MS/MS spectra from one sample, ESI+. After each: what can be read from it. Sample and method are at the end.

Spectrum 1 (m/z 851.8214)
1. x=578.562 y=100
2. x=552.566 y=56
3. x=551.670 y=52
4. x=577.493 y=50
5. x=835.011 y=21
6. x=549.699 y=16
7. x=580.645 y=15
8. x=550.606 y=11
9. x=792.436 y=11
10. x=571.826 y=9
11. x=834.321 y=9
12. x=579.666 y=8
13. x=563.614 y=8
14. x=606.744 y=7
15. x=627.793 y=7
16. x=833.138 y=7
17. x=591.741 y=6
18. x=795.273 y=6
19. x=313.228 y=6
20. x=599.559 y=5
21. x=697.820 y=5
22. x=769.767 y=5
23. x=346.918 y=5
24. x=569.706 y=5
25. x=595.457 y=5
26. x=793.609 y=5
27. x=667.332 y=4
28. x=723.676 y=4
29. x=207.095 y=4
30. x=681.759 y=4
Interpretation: Best ion formula, uncertain: C53H107N2O5+. This scan alone may not settle the call. Observed at 1744 s.

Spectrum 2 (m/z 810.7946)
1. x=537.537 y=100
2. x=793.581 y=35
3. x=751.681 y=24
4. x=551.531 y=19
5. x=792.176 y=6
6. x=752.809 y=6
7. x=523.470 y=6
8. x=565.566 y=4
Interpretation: Best ion formula, uncertain: C51H104NO5+. Observed at 1741 s.

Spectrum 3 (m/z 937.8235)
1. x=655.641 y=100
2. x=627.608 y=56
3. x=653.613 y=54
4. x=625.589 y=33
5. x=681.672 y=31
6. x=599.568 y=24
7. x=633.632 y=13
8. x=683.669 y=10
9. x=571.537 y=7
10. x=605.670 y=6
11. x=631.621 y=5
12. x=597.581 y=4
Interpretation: Likely formula C59H110O6 ([M+Na]+, ion C59H110NaO6+). This scan alone may not settle the call. (p = 0.87). Observed at 1747 s.
Peak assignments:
  683.669 = C45H88NaO2+
  653.613 = C41H81O5+
  627.608 = C41H80NaO2+

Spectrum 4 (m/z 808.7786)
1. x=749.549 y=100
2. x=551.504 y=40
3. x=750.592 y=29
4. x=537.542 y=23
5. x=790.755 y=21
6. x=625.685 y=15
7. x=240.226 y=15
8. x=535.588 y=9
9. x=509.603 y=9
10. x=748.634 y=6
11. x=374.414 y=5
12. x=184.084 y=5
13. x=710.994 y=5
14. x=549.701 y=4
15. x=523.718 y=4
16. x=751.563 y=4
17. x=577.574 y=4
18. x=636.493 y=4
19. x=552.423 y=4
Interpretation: Best ion formula, uncertain: C51H102NO5+. Some main peaks are unassigned, so the spectrum may be mixed. Observed at 1735 s.

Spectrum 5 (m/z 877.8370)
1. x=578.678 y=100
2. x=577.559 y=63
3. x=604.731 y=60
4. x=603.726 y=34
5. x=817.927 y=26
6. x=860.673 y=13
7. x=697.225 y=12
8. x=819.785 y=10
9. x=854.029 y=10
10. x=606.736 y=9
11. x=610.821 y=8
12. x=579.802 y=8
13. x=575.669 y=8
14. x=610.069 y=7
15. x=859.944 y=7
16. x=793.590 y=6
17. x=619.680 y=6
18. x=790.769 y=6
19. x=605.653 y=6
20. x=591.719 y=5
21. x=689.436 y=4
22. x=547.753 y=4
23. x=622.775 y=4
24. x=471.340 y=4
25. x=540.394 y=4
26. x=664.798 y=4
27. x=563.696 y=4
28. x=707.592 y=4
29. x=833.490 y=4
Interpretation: Best ion formula, uncertain: C55H109N2O5+. This scan alone may not settle the call. Observed at 1739 s.

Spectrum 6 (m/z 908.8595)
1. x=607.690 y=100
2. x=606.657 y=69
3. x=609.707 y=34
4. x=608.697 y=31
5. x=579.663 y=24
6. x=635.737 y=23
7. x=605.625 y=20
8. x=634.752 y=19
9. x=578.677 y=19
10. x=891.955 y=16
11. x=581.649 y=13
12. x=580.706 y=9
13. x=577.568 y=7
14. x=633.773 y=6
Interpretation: Best ion formula, uncertain: C57H112NO6+. What was isolated is the M+2 isotope of that ion. Observed at 1749 s.

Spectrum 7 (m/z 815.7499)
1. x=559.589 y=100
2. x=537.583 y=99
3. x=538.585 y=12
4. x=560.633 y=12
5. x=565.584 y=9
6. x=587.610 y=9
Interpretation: Best ion formula, uncertain: C51H100NaO5+. This ion alone may not settle the call. Observed at 1741 s.

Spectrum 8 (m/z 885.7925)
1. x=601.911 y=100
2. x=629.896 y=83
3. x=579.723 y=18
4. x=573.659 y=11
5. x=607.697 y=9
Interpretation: Ion formula C55H106NaO6+; adduct and structure open. This scan alone may not settle the call. Some main peaks are unassigned, so the spectrum may be mixed. Observed at 1750 s.

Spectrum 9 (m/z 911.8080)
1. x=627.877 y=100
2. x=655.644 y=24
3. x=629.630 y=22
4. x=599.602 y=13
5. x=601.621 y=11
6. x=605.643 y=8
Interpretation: Ion formula C57H108NaO6+; adduct and structure open. This scan alone may not settle the call. Observed at 1747 s.

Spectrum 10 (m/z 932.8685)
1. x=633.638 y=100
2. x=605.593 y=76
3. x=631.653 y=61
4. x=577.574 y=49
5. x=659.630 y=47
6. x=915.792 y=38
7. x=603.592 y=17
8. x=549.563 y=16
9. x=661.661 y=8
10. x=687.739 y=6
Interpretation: Best ion formula, uncertain: C59H114NO6+. Observed at 1744 s.

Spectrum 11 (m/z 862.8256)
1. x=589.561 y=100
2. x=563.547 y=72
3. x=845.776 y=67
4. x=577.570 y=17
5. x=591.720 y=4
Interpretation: Ion formula C55H108NO5+; adduct and structure open. Observed at 1734 s.

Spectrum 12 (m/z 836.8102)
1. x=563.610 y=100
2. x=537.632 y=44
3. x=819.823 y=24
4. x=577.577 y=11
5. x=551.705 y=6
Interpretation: Ion formula C53H106NO5+; adduct and structure open. This scan alone may not settle the call. Observed at 1737 s.

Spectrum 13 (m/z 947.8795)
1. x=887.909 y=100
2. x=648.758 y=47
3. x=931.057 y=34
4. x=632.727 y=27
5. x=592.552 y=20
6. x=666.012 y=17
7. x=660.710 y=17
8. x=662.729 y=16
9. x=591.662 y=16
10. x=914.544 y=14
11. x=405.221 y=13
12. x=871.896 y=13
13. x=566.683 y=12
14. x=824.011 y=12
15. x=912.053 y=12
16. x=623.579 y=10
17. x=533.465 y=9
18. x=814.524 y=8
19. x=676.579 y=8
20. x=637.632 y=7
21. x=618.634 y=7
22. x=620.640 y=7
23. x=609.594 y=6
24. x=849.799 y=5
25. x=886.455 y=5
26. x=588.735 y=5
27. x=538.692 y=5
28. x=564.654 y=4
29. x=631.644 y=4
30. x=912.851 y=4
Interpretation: Best ion formula, uncertain: C59H115N2O6+. This ion alone may not settle the call. Observed at 1749 s.

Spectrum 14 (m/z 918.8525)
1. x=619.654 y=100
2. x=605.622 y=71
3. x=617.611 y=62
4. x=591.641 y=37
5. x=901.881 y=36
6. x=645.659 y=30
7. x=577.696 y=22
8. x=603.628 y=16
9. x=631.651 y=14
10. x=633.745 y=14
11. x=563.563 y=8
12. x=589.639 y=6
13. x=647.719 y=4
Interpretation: Best ion formula, uncertain: C58H112NO6+. Observed at 1733 s.

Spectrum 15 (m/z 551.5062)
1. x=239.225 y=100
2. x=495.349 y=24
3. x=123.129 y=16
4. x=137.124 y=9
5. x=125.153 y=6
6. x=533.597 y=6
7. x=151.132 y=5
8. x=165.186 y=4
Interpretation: Ion formula C35H67O4+; adduct and structure open. This scan alone may not settle the call. Observed at 1733 s.

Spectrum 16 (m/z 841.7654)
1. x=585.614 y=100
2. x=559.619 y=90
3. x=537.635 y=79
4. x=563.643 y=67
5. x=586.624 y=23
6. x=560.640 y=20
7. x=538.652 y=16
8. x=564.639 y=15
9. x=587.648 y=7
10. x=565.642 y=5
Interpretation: Best ion formula, uncertain: C53H102NaO5+. This ion alone may not settle the call. Observed at 1738 s.

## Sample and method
Sample origin: Homo sapiens
MS platform: LTQ Orbitrap Velos
Treatment: viral protein NSP5 C145A mutant plasmid
Strain: HEK293T
Material: cells
Time: 48 h
Project: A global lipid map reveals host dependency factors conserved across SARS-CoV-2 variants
